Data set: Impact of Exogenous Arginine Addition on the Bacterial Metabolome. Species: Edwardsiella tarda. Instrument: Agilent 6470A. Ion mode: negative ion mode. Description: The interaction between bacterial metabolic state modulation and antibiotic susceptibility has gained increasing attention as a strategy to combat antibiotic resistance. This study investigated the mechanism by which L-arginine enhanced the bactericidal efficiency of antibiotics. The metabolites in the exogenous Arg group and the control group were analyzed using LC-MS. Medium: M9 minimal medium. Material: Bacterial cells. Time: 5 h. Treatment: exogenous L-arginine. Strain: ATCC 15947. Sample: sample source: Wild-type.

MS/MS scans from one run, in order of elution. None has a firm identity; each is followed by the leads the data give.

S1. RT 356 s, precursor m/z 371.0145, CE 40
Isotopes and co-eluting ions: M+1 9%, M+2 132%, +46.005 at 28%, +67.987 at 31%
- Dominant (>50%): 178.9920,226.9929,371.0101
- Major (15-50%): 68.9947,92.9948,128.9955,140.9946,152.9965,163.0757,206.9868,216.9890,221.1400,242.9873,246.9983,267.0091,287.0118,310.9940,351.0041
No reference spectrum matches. No formula scored well. Neutral losses: HF to 351.0041, C2H4O2 to 310.9940.

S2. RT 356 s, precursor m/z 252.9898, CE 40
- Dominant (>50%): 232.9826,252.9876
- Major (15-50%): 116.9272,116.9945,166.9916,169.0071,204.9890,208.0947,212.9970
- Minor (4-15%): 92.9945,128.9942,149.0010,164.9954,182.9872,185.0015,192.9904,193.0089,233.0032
Reads as copper adduct ion (CuC9H11O3Na-). Confidence 0.60. The spectrum may be mixed.

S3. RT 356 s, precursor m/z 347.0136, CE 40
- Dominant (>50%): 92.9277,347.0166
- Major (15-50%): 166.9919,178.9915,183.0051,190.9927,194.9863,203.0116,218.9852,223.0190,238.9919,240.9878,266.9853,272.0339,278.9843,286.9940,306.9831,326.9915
Reads as metal adduct ion. Confidence 0.71. The spectrum may be mixed.
